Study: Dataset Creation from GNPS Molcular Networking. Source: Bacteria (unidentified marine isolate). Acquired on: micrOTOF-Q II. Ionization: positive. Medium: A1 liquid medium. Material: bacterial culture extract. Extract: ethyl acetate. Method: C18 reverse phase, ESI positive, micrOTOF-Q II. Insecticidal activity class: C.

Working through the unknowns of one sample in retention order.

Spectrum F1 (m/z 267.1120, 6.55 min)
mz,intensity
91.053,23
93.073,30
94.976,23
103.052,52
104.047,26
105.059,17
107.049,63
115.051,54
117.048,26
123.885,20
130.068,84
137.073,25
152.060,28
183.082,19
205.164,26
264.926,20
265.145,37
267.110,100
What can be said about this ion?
Ion formula probably C16H15N2O2+. Another ion of the same compound would help confirm this.

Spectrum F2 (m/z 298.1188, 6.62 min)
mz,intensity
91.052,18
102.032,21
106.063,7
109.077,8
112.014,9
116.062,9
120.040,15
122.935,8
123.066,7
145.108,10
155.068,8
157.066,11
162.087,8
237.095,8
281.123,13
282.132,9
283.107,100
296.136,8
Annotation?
Ion formula probably C16H16N3O3+.

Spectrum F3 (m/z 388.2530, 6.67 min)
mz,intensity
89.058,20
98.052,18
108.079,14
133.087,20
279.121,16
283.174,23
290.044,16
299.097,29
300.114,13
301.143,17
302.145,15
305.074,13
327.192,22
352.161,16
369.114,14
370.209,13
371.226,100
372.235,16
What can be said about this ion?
Mass differences fit NH3 to 371.226. Fragments with one fitting formula: 89.058 C4H9O2+. Often a marker: 89.058 (polyethylene glycol unit); isomers are possible.

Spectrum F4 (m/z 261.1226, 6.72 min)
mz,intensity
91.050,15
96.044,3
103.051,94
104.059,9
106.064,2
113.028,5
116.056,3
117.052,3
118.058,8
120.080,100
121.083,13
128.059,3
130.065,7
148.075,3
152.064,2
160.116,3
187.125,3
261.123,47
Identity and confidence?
Likely formula C14H16N2O3 ([M+H]+, ion C14H17N2O3+). Confidence 0.84.
Peaks:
  261.123 C14H17N2O3+ precursor
  130.065 C9H8N+
  120.080 C8H10N+
  103.051 C3H7N2O2+
  91.050 C2H7N2O2+

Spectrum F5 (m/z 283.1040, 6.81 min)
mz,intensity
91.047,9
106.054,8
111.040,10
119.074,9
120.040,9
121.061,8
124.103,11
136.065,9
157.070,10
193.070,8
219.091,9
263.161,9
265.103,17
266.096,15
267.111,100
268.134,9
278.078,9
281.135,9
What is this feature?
Ion formula probably C14H16N2NaO3+. Another ion of the same compound would help confirm this.

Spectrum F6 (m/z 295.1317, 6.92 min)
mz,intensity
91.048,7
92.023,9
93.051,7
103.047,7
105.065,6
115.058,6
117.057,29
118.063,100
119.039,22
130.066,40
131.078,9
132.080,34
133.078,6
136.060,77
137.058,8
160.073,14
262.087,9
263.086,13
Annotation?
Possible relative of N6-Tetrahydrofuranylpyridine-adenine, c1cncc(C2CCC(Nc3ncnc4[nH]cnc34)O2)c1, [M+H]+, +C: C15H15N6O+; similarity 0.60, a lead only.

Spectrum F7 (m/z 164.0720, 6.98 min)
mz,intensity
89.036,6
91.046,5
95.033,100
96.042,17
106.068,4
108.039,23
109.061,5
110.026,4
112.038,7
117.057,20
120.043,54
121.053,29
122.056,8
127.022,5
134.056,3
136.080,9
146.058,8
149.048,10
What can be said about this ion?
Likely formula C9H9NO2 ([M+H]+, ion C9H10NO2+). Confidence 0.74.
Peaks:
  146.058 C9H8NO+ (loss of H2O)
  120.043 C7H6NO+ (loss of C2H4O)
  112.038 C5H6NO2+ (loss of C4H4)
  96.042 C5H6NO+ (loss of C4H4O)

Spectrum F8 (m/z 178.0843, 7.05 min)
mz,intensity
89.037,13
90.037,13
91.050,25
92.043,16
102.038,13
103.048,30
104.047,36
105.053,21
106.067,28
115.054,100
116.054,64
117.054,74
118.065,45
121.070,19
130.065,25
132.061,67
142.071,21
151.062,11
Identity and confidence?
Ion formula C10H12NO2+; adduct and structure open. A better scan would help confirm this. Much of the strong signal is not assigned to this ion.

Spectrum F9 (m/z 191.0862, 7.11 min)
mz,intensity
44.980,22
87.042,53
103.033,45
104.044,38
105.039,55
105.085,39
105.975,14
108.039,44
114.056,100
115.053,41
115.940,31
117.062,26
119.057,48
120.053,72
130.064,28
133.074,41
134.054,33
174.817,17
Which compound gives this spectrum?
Mass differences fit C3H2O3 to 105.085.

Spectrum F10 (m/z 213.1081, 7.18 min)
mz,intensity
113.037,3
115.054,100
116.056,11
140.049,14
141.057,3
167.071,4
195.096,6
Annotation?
Ranked ion formulas (unconfirmed): C10H17N2OS+ 0.44.

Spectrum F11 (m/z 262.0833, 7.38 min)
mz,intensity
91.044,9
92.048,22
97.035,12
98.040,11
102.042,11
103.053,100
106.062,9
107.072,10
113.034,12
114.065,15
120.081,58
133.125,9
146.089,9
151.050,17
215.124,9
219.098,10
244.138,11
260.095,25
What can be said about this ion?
Ranked ion formulas (unconfirmed): C12H12N3O4+ 0.36.

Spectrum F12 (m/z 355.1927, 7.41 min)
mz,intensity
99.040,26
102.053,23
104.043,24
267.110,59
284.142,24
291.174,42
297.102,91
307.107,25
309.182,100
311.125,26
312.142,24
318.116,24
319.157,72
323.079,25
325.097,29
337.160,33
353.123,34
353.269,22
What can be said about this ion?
Mass differences fit CH2O2 + H2O to 291.174. Fragments with one fitting formula: 102.053 C4H8NO2+.

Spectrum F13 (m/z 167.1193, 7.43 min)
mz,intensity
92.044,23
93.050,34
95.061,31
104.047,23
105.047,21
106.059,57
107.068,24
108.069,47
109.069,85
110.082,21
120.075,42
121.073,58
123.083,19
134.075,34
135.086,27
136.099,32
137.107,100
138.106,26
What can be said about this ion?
Ion formula probably C9H15N2O+. A better scan would help confirm this. Much of the strong signal is not assigned to this ion.

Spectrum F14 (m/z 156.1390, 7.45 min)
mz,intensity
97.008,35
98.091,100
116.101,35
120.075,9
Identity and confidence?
Ion formula probably C9H18NO+. Much of the strong signal is not assigned to this ion.

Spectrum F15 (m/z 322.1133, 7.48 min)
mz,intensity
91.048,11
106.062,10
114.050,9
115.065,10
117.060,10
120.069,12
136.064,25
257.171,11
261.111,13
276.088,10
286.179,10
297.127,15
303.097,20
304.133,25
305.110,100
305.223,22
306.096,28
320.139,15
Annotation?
Likely formula C16H17N3O3 ([M+Na]+, ion C16H17N3NaO3+). Another ion of the same compound would help confirm this. Confidence 0.71.

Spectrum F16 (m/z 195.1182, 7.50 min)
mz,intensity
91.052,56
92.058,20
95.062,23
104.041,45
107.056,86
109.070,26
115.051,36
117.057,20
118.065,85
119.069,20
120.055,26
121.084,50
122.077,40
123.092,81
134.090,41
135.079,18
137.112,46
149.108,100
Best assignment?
Fragments with one fitting formula: 121.084 C5H13O3+.

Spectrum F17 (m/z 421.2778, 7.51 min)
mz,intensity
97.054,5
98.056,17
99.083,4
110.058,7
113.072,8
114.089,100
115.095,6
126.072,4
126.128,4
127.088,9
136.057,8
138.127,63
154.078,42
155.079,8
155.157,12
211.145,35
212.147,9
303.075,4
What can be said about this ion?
Ion formula probably C22H37N4O4+. Confidence 0.65.
Peaks:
  138.127 C9H16N+
  127.088 C6H11N2O+
  113.072 C5H9N2O+
Structure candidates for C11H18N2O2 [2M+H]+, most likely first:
  0.30 Cyclo(proline-leucine), CC(C)CC1NC(=O)C2CCCN2C1=O
  0.70 none of these

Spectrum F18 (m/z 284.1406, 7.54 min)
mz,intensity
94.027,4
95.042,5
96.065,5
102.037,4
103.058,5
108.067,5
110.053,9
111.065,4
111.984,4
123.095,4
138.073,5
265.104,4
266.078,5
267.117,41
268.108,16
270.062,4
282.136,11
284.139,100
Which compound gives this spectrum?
Ranked ion formulas (unconfirmed): C13H22N3O2S+ 0.16.

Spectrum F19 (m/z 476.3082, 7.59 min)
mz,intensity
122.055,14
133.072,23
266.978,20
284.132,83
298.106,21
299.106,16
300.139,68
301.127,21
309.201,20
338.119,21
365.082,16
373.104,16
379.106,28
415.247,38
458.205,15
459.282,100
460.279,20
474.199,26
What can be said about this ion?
Mass differences fit NH3 to 459.282.

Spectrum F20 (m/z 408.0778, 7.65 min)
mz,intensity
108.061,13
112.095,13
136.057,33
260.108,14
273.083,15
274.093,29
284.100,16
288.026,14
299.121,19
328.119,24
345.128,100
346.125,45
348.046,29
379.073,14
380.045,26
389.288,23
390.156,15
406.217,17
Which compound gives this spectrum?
Mass differences fit C2H4 to 380.045, SO3 to 328.119.

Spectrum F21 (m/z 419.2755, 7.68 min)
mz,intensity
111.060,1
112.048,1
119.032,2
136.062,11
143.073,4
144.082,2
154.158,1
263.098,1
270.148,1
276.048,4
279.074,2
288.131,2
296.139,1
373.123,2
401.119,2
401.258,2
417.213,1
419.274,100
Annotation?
Fragments with one fitting formula: 154.158 C10H20N+.

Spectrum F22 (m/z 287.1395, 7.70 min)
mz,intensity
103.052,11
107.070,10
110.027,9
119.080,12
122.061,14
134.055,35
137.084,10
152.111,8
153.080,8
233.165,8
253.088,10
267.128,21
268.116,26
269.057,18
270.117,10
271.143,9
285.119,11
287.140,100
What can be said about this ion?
Fragments with one fitting formula: 119.080 C4H11N2O2+, 107.070 C4H11O3+.

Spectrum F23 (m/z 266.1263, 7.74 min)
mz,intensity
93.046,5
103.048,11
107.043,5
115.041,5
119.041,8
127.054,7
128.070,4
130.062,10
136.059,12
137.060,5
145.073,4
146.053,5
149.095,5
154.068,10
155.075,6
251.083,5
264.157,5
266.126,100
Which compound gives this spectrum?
Unknown.

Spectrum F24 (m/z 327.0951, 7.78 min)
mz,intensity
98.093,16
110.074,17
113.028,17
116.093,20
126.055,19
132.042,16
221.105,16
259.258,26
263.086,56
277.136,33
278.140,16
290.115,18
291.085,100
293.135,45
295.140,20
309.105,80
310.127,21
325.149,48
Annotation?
No confident match or formula.

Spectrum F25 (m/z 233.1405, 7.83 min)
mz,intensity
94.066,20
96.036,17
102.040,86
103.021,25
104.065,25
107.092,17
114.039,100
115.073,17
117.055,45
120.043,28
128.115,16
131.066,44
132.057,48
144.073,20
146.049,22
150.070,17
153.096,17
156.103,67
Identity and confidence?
Fragments with one fitting formula: 94.066 C6H8N+.
